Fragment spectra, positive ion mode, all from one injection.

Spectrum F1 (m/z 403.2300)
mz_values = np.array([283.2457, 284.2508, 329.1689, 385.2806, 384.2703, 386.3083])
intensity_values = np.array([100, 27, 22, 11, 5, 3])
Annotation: Candidate ion formulas, none certain: C24H35O3S+ (score 0.13, explains 39%). Eluted at 28.8 min.

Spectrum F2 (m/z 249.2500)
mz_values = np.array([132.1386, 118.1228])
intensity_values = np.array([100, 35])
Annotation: Unknown. Eluted at 29.1 min.

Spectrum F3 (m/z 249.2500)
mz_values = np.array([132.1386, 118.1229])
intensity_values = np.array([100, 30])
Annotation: Unknown. Eluted at 29.6 min.

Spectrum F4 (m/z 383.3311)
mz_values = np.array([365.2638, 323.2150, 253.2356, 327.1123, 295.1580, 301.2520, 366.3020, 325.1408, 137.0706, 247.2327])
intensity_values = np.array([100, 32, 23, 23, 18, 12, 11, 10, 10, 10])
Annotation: Ion formula probably C27H43O+. This scan alone may not settle the call. Some main peaks are unassigned, so the spectrum may be mixed. Eluted at 29.9 min.

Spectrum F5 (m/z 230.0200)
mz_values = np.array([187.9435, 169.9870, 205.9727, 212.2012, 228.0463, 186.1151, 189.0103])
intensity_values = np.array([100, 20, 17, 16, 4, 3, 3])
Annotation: Reads as inorganic or metal-containing ion. This scan alone may not settle the call. Estimated probability 0.78. Eluted at 30.2 min.

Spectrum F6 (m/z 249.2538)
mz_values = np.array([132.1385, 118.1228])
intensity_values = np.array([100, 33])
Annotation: Small ions: 132.1385 C7H18NO+, 118.1228 C6H16NO+. Eluted at 30.5 min.

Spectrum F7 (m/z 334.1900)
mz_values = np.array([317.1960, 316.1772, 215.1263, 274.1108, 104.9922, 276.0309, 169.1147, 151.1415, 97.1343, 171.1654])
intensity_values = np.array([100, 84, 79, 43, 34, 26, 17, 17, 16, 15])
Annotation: Unassigned. Eluted at 30.6 min.

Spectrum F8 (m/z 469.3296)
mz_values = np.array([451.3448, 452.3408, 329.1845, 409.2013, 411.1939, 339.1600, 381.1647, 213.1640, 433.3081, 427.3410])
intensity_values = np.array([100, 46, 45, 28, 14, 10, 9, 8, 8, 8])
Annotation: Ion formula probably C28H46NaO4+. This ion alone may not settle the call. Eluted at 31.1 min.

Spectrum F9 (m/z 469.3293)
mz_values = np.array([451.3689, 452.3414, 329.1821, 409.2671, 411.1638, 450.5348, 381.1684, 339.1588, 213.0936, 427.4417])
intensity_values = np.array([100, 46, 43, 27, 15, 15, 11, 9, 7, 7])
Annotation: Ion formula probably C28H46NaO4+. This ion alone may not settle the call. Eluted at 31.8 min.

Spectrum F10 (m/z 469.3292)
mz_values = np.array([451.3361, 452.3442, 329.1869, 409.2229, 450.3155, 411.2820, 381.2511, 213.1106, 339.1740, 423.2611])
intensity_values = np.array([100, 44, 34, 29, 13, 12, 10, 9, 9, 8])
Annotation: Ion formula probably C28H46NaO4+. This ion alone may not settle the call. Eluted at 32.3 min.

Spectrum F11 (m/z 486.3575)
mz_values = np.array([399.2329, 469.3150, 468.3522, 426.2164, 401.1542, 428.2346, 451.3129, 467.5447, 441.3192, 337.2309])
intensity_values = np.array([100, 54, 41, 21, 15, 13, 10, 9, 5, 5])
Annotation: Ion formula probably C30H48NO4+. This scan alone may not settle the call. Eluted at 32.4 min.

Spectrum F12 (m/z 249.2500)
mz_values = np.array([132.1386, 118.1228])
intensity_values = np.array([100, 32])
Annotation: Not annotated. Eluted at 33.4 min.

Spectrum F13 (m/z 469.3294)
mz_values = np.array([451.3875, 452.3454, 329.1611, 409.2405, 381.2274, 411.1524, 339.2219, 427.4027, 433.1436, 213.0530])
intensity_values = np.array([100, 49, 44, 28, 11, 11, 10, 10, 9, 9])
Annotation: Ion formula probably C28H46NaO4+. This ion alone may not settle the call. Eluted at 33.6 min.

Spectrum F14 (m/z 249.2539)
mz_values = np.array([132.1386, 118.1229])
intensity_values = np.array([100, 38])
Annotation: Small ions: 132.1386 C7H18NO+, 118.1229 C6H16NO+. Eluted at 33.8 min.

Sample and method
Instrument: LTQ Velos ETD
This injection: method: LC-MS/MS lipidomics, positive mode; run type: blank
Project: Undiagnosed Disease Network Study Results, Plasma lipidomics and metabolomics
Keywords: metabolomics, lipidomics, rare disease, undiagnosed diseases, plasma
